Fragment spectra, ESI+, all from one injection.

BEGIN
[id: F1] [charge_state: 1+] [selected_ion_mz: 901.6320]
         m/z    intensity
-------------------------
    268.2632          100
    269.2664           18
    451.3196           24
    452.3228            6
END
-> Ion formula probably C44H93N4O10S2+. Another ion of the same compound would help confirm this. Elutes at 4.8 min.
Peaks: m/z 268.2632 C17H34NO+

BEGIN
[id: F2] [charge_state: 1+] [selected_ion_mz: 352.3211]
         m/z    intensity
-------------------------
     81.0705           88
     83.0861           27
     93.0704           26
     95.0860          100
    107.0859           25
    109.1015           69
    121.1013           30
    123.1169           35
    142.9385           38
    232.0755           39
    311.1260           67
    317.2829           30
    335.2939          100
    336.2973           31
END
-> Tentatively the lipid FA 22:3 (C22H38O2, [M+NH4]+). Elutes at 5.0 min.
Peaks: m/z 335.2939 C22H39O2+ | m/z 123.1169 C9H15+ | m/z 121.1013 C9H13+ | m/z 109.1015 C8H13+ | m/z 107.0859 C8H11+ | m/z 95.0860 C7H11+ | m/z 93.0704 C7H9+ | m/z 83.0861 C6H11+ | m/z 81.0705 C6H9+

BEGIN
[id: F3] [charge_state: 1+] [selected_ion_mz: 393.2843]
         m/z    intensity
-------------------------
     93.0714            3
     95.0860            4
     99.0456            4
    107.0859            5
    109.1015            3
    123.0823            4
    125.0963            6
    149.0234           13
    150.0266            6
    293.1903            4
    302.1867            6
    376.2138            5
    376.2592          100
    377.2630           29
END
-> Ion formula probably C21H37N4O3+. Elutes at 4.8 min.
Peaks: m/z 376.2592 C21H34N3O3+ | m/z 149.0234 C8H5O3+ | m/z 125.0963 C8H13O+ | m/z 107.0859 C8H11+
Candidates for C21H33N3O3 [M+NH4]+, with the chance of each: CC(C)(C)C(=O)Nc1cc(NC(=O)C(C)(C)C)cc(NC(=O)C(C)(C)C)c1, p=0.25 | other, p=0.75

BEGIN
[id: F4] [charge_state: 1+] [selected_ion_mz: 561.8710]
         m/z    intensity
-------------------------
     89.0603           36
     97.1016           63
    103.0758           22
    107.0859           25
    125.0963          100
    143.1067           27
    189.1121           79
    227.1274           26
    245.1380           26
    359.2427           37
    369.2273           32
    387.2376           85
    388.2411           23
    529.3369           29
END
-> By mass alone: 143.1067 C8H15O2+, 125.0963 C8H13O+, 107.0859 C8H11+, 103.0758 C5H11O2+, 97.1016 C7H13+, 89.0603 C4H9O2+. Often a marker: 89.0603 (polyethylene glycol unit); isomers are possible. No formula scored well. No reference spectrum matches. Elutes at 4.7 min.

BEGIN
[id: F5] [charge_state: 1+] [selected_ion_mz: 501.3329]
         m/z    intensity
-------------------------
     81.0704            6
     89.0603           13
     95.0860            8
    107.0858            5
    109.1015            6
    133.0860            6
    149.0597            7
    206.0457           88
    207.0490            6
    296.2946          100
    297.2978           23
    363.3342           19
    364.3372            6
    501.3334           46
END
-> By mass alone: 109.1015 C8H13+, 95.0860 C7H11+, 89.0603 C4H9O2+, 81.0704 C6H9+. No formula scored well. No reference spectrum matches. Elutes at 5.1 min.

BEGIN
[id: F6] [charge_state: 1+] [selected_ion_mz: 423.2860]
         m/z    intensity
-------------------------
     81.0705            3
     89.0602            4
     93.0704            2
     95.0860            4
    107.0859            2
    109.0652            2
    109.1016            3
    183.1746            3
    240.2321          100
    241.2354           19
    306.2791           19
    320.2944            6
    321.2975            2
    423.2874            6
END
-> Ranked ion formulas (unconfirmed): C23H39N2O5+ 0.34. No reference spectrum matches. Elutes at 5.0 min.

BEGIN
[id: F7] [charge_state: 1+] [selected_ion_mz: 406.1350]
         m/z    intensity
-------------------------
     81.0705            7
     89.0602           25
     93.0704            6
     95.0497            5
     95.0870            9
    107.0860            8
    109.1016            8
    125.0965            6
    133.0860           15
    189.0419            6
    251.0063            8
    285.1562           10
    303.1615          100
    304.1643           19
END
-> By mass alone: 125.0965 C8H13O+, 109.1016 C8H13+, 107.0860 C8H11+, 95.0497 C6H7O+, 93.0704 C7H9+, 89.0602 C4H9O2+, 81.0705 C6H9+. Often a marker: 89.0602 (polyethylene glycol unit); isomers are possible. No formula scored well. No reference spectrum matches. Elutes at 5.2 min.

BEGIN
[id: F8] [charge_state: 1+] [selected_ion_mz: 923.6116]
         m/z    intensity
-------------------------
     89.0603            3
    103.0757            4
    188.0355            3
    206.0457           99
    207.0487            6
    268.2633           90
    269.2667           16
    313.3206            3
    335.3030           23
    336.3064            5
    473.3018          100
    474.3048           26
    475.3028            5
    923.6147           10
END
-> Ion formula probably C44H92N4NaO10S2+. Another ion of the same compound would help confirm this. Elutes at 4.8 min.
Peaks: m/z 923.6147 C44H92N4NaO10S2+ (precursor) | m/z 268.2633 C17H34NO+

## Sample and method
Listed for the study as a whole: Homo sapiens, environmental samples
Mass spectrometer: Orbitrap (Q-Exactive)
Study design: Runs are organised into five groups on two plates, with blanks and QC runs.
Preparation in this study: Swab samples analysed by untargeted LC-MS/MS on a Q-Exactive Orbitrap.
Sample metadata: material: swab
